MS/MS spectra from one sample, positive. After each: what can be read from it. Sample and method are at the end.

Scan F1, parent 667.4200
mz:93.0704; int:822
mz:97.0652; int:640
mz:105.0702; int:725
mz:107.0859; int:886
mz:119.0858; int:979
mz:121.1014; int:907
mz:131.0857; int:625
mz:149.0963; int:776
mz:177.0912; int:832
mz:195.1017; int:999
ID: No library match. No confident formula. Small ions: 149.0963 C10H13O+, 131.0857 C10H11+, 121.1014 C9H13+, 119.0858 C9H11+, 107.0859 C8H11+, 105.0702 C8H9+, 97.0652 C6H9O+, 93.0704 C7H9+. It comes off at 11.1 min.

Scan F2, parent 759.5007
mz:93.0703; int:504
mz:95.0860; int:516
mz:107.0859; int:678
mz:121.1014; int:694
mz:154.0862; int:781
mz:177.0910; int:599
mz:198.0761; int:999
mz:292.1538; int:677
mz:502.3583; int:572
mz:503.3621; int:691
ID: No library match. No confident formula. Small ions: 154.0862 C8H12NO2+, 121.1014 C9H13+, 107.0859 C8H11+, 95.0860 C7H11+, 93.0703 C7H9+. It comes off at 11.6 min.

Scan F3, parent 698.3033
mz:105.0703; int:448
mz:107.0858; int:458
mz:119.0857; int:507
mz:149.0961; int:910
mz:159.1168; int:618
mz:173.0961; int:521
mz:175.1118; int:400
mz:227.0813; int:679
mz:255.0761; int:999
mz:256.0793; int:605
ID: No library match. No confident formula. Small ions: 159.1168 C12H15+, 149.0961 C10H13O+, 119.0857 C9H11+, 107.0858 C8H11+, 105.0703 C8H9+. It comes off at 10.8 min.

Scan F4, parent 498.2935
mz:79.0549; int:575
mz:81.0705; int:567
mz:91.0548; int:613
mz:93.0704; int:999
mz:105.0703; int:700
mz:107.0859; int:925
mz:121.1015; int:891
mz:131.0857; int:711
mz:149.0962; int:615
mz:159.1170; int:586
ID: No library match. No confident formula. Small ions: 159.1170 C12H15+, 149.0962 C10H13O+, 131.0857 C10H11+, 121.1015 C9H13+, 107.0859 C8H11+, 105.0703 C8H9+, 93.0704 C7H9+, 91.0548 C7H7+, 81.0705 C6H9+, 79.0549 C6H7+. Possible markers: 91.0548 (benzyl or tropylium). It comes off at 10.9 min.

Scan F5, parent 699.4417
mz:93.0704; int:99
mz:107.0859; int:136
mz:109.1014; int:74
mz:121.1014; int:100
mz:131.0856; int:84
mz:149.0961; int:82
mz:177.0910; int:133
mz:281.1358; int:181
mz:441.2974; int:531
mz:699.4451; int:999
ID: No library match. Ranked ion formulas (unconfirmed): C39H64NaO9+ (92% of fragment height). Small ions: 149.0961 C10H13O+, 131.0856 C10H11+, 121.1014 C9H13+, 109.1014 C8H13+, 107.0859 C8H11+, 93.0704 C7H9+. It comes off at 11.6 min.

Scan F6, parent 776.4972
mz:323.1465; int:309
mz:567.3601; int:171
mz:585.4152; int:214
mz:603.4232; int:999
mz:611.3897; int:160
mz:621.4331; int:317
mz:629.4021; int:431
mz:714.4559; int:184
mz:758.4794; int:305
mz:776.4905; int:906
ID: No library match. No confident formula. It comes off at 11.3 min.

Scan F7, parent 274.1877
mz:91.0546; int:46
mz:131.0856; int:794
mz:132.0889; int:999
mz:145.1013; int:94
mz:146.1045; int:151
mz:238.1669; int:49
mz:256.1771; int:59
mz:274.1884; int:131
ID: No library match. No confident formula. It comes off at 11.7 min.

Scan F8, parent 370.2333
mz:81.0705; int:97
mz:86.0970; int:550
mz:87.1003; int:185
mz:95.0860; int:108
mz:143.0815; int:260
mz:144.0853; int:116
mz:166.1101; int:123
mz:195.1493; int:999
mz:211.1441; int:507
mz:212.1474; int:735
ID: Tentative composition C18H32N3O5+. It comes off at 10.8 min.
Peak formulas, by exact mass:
81.0705 = C6H9+
86.0970 = C5H12N+
95.0860 = C7H11+
143.0815 = C6H11N2O2+
166.1101 = C9H14N2O+•
195.1493 = C11H19N2O+
211.1441 = C11H19N2O2+

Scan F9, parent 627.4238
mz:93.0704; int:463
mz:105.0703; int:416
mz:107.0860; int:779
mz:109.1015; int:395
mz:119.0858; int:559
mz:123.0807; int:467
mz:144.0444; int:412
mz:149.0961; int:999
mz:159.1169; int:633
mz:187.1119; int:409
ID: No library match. No confident formula. Small ions: 159.1169 C12H15+, 149.0961 C10H13O+, 123.0807 C8H11O+, 119.0858 C9H11+, 109.1015 C8H13+, 107.0860 C8H11+, 105.0703 C8H9+, 93.0704 C7H9+. It comes off at 10.9 min.

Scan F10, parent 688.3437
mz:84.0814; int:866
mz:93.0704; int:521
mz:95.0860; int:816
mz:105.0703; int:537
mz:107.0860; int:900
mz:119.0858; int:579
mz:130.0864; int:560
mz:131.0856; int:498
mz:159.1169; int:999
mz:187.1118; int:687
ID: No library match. Ranked ion formulas (unconfirmed): C35H50N3O11+ (96% of fragment height). Small ions: 159.1169 C12H15+, 131.0856 C10H11+, 130.0864 C6H12NO2+, 119.0858 C9H11+, 107.0860 C8H11+, 105.0703 C8H9+, 95.0860 C7H11+, 93.0704 C7H9+, 84.0814 C5H10N+. Possible markers: 84.0814 (lysine or pipecolate immonium). It comes off at 10.9 min.

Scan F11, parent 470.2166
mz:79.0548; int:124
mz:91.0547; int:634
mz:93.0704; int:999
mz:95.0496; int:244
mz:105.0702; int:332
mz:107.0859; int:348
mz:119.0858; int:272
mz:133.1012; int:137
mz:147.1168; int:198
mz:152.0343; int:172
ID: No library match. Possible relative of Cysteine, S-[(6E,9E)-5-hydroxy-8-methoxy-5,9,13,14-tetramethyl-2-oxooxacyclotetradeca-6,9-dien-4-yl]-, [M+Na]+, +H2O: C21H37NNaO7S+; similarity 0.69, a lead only. Ranked ion formulas (unconfirmed): C26H32NO7+ (100% of fragment height). If right, neutral C26H31NO7, [M+H]+. Assuming C26H32NO7+: peaks explained: 152.0343 C7H6NO3+, 147.1168 C11H15+, 133.1012 C10H13+, 119.0858 C9H11+, 107.0859 C8H11+, 105.0702 C8H9+, 95.0496 C6H7O+, 93.0704 C7H9+, 91.0547 C7H7+, 79.0548 C6H7+. It comes off at 10.7 min.

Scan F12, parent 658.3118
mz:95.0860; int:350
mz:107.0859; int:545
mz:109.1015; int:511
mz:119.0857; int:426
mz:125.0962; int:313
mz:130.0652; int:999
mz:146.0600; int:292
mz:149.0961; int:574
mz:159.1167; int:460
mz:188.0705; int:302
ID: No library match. Ranked ion formulas (unconfirmed): C37H44N3O8+ (100% of fragment height). Small ions: 159.1167 C12H15+, 149.0961 C10H13O+, 130.0652 C9H8N+, 125.0962 C8H13O+, 119.0857 C9H11+, 109.1015 C8H13+, 107.0859 C8H11+, 95.0860 C7H11+. Possible markers: 130.0652 (indole methylene). It comes off at 10.7 min.

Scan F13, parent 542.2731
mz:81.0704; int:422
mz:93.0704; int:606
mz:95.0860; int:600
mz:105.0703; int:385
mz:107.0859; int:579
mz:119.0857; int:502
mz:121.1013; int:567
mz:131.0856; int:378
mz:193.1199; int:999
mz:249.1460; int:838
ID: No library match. Ranked ion formulas (unconfirmed): C28H41NNaO8+ (100% of fragment height). Small ions: 131.0856 C10H11+, 121.1013 C9H13+, 119.0857 C9H11+, 107.0859 C8H11+, 105.0703 C8H9+, 95.0860 C7H11+, 93.0704 C7H9+, 81.0704 C6H9+. It comes off at 11.5 min.

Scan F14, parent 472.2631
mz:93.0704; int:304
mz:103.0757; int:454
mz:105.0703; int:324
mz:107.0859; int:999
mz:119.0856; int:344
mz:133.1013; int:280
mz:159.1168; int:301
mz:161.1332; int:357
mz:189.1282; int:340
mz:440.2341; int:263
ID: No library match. Ranked ion formulas (unconfirmed): C26H38N3O3S+ (91% of fragment height). Small ions: 161.1332 C12H17+, 159.1168 C12H15+, 133.1013 C10H13+, 119.0856 C9H11+, 107.0859 C8H11+, 105.0703 C8H9+, 103.0757 C5H11O2+, 93.0704 C7H9+. It comes off at 11.3 min.

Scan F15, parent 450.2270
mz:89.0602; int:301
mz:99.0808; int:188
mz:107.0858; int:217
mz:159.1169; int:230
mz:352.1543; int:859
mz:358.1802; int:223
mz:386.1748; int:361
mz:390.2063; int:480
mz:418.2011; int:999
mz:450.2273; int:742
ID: Tentative composition C27H32NO5+. It comes off at 11.2 min.
Peak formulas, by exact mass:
99.0808 = C6H11O+
107.0858 = C8H11+
159.1169 = C12H15+
352.1543 = C21H22NO4+ loss of C6H10O
358.1802 = C24H24NO2+ loss of C3H8O3
386.1748 = C25H24NO3+ loss of C2H8O2
390.2063 = C25H28NO3+ loss of C2H4O2
418.2011 = C26H28NO4+ loss of CH4O
450.2273 = C27H32NO5+ (precursor)

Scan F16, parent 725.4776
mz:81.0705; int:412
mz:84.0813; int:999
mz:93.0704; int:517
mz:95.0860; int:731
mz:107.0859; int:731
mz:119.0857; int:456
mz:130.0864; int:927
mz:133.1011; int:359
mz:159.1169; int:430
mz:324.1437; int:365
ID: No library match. No confident formula. Small ions: 159.1169 C12H15+, 133.1011 C10H13+, 130.0864 C6H12NO2+, 119.0857 C9H11+, 107.0859 C8H11+, 95.0860 C7H11+, 93.0704 C7H9+, 84.0813 C5H10N+, 81.0705 C6H9+. Possible markers: 84.0813 (lysine or pipecolate immonium). It comes off at 11.2 min.

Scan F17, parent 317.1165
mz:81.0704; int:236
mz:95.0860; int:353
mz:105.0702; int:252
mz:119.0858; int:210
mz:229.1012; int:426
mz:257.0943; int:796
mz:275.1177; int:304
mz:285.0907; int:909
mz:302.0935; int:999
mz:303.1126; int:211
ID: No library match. No confident formula. Neutral losses: CH4O to 285.0907. Small ions: 119.0858 C9H11+, 105.0702 C8H9+, 95.0860 C7H11+, 81.0704 C6H9+. It comes off at 11.0 min.

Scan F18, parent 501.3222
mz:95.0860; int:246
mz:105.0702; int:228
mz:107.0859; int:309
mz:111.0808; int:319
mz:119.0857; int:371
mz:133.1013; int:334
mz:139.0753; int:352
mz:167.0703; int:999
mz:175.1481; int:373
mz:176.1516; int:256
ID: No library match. No confident formula. Small ions: 133.1013 C10H13+, 119.0857 C9H11+, 111.0808 C7H11O+, 107.0859 C8H11+, 105.0702 C8H9+, 95.0860 C7H11+. It comes off at 10.7 min.

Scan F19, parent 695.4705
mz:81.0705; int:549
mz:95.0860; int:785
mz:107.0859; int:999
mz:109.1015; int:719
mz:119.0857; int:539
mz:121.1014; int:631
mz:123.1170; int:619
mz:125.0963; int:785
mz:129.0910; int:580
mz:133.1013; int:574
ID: Tentative composition C39H67O10+. It comes off at 11.4 min.
Peak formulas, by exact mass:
81.0705 = C6H9+
95.0860 = C7H11+
107.0859 = C8H11+
109.1015 = C8H13+
119.0857 = C9H11+
121.1014 = C9H13+
123.1170 = C9H15+
125.0963 = C8H13O+
129.0910 = C7H13O2+
133.1013 = C10H13+
Chance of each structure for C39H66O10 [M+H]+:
CC1CC(C)C(O)(CO)OC1C1CC(C)C(C2(C)CCC(C3(C)CC(C)C4(OC(CC5CCC(C)C(C(C)C(=O)O)O5)CCC4C)O3)O2)O1 0.04
COC1CC(CC2CCC(C)C(C(C)C(=O)O)O2)OC2(OC(C)(C3CCC(C)(C4OC(C5OC(O)C(C)CC5C)CC4C)O3)CC2C)C1C 0.04
CC(=CC(C)C(=O)O)CCC(O)CC1CC(O)C(C)C2(O1)OC(C)(C1CCC(C)(C3OC(C4OC(CO)C(C)CC4C)CC3C)O1)CC2C 0.04
other 0.88

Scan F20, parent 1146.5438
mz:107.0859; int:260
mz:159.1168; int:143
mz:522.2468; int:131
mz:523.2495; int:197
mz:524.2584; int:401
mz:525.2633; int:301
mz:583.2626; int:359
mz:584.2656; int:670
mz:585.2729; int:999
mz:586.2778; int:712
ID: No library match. No confident formula. Small ions: 159.1168 C12H15+, 107.0859 C8H11+. It comes off at 11.2 min.

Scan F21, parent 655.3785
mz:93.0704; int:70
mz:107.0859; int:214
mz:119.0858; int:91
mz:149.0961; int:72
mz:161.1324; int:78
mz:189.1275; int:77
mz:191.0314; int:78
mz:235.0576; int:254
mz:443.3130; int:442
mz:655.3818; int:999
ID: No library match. No confident formula. Small ions: 161.1324 C12H17+, 149.0961 C10H13O+, 119.0858 C9H11+, 107.0859 C8H11+, 93.0704 C7H9+. It comes off at 11.2 min.

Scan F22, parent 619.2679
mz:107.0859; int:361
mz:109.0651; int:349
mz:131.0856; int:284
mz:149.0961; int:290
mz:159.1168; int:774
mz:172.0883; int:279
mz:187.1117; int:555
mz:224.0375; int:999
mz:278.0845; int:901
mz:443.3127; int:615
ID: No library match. Ranked ion formulas (unconfirmed): C31H43N2O9S+ (93% of fragment height). Small ions: 159.1168 C12H15+, 149.0961 C10H13O+, 131.0856 C10H11+, 109.0651 C7H9O+, 107.0859 C8H11+. It comes off at 10.9 min.

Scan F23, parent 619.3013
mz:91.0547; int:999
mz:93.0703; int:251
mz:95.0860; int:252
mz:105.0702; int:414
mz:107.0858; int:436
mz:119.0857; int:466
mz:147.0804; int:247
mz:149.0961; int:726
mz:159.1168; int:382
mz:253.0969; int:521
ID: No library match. Ranked ion formulas (unconfirmed): C35H43N2O8+ (100% of fragment height). Small ions: 159.1168 C12H15+, 149.0961 C10H13O+, 119.0857 C9H11+, 107.0858 C8H11+, 105.0702 C8H9+, 95.0860 C7H11+, 93.0703 C7H9+, 91.0547 C7H7+. Possible markers: 91.0547 (benzyl or tropylium). It comes off at 11.1 min.

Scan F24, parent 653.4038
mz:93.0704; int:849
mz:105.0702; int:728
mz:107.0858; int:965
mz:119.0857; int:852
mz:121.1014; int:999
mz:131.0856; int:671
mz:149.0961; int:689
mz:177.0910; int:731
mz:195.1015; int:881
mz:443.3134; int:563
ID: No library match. No confident formula. Small ions: 149.0961 C10H13O+, 131.0856 C10H11+, 121.1014 C9H13+, 119.0857 C9H11+, 107.0858 C8H11+, 105.0702 C8H9+, 93.0704 C7H9+. It comes off at 10.8 min.

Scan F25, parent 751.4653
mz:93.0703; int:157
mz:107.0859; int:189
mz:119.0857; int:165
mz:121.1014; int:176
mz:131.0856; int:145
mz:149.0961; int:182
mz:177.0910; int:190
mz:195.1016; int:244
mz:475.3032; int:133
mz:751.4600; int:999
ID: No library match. Ranked ion formulas (unconfirmed): C40H68N2O9P+ (100% of fragment height). Small ions: 149.0961 C10H13O+, 131.0856 C10H11+, 121.1014 C9H13+, 119.0857 C9H11+, 107.0859 C8H11+, 93.0703 C7H9+. It comes off at 10.8 min.

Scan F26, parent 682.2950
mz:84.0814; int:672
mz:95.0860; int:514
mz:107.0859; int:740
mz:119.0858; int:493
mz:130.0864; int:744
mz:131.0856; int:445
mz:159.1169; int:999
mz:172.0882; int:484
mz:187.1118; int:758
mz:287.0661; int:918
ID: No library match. No confident formula. Small ions: 159.1169 C12H15+, 131.0856 C10H11+, 130.0864 C6H12NO2+, 119.0858 C9H11+, 107.0859 C8H11+, 95.0860 C7H11+, 84.0814 C5H10N+. Possible markers: 84.0814 (lysine or pipecolate immonium). It comes off at 11.0 min.

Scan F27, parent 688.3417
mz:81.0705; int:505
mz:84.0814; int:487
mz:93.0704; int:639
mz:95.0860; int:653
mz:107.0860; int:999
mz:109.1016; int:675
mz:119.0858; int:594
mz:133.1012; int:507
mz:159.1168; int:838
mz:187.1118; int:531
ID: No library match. Ranked ion formulas (unconfirmed): C47H46NO4+ (100% of fragment height). Small ions: 159.1168 C12H15+, 133.1012 C10H13+, 119.0858 C9H11+, 109.1016 C8H13+, 107.0860 C8H11+, 95.0860 C7H11+, 93.0704 C7H9+, 84.0814 C5H10N+, 81.0705 C6H9+. Possible markers: 84.0814 (lysine or pipecolate immonium). It comes off at 11.3 min.

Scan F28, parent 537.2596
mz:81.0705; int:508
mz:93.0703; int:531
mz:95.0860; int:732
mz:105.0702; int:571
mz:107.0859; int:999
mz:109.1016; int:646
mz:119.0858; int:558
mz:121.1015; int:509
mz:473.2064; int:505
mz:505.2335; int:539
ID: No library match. Ranked ion formulas (unconfirmed): C30H37N2O7+ (95% of fragment height). Neutral losses: CH4O to 505.2335. Small ions: 121.1015 C9H13+, 119.0858 C9H11+, 109.1016 C8H13+, 107.0859 C8H11+, 105.0702 C8H9+, 95.0860 C7H11+, 93.0703 C7H9+, 81.0705 C6H9+. It comes off at 11.5 min.

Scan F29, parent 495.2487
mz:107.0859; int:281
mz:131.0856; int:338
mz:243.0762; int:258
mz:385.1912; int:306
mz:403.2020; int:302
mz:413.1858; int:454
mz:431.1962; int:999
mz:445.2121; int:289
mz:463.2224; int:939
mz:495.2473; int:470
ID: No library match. No confident formula. Neutral losses: CH4O to 463.2224. Small ions: 131.0856 C10H11+, 107.0859 C8H11+. It comes off at 11.0 min.

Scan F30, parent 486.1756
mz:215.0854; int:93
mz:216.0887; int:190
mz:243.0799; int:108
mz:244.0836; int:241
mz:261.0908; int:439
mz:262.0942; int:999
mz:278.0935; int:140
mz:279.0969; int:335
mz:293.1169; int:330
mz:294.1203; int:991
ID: C25H28NO9+; most likely C25H24O9 as [M+NH4]+. No structure assigned. It comes off at 11.0 min.

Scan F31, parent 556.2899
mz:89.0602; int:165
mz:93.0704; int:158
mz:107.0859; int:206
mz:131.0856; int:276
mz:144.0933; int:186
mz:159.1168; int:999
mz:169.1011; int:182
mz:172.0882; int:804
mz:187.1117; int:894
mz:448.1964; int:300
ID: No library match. Ranked ion formulas (unconfirmed): C31H42NO8+ (100% of fragment height). Assuming C31H42NO8+: fragment formulas: 448.1964 C23H30NO8+, 187.1117 C13H15O+, 169.1011 C13H13+, 159.1168 C12H15+, 131.0856 C10H11+, 107.0859 C8H11+, 93.0704 C7H9+. It comes off at 10.8 min.

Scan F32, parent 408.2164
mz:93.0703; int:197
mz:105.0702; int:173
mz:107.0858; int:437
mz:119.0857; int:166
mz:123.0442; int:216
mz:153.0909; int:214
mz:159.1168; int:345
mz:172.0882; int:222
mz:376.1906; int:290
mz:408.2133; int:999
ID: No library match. Ranked ion formulas (unconfirmed): C25H30NO4+ (100% of fragment height); C17H34N3O6S+ (100% of fragment height). Assuming C25H30NO4+: fragments: 376.1906 C24H26NO3+, 159.1168 C12H15+, 153.0909 C9H13O2+, 123.0442 C7H7O2+, 119.0857 C9H11+, 107.0858 C8H11+, 105.0702 C8H9+, 93.0703 C7H9+. Neutral losses: CH4O to 376.1906. It comes off at 11.3 min.

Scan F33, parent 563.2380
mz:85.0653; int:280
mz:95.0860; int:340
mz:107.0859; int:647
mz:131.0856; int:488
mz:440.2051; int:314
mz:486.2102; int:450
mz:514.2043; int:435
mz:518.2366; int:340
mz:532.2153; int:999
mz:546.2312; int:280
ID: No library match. No confident formula. Small ions: 131.0856 C10H11+, 107.0859 C8H11+, 95.0860 C7H11+, 85.0653 C5H9O+. It comes off at 11.5 min.

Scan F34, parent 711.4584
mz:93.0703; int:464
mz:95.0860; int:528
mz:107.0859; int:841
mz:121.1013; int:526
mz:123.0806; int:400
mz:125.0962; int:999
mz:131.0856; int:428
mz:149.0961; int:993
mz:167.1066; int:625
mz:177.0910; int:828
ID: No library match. Ranked ion formulas (unconfirmed): C39H68O9P+ (100% of fragment height); C41H63N2O8+ (100% of fragment height). Small ions: 149.0961 C10H13O+, 131.0856 C10H11+, 125.0962 C8H13O+, 123.0806 C8H11O+, 121.1013 C9H13+, 107.0859 C8H11+, 95.0860 C7H11+, 93.0703 C7H9+. It comes off at 11.7 min.

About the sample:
Organism listed for the study: Streptomyces
Acquired on: Q Exactive
Study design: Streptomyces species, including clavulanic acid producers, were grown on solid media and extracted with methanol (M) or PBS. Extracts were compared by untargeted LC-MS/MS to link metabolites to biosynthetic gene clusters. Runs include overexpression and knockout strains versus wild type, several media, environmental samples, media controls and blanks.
Medium: MYM
Extract: methanol
Genotype: wild type
Project: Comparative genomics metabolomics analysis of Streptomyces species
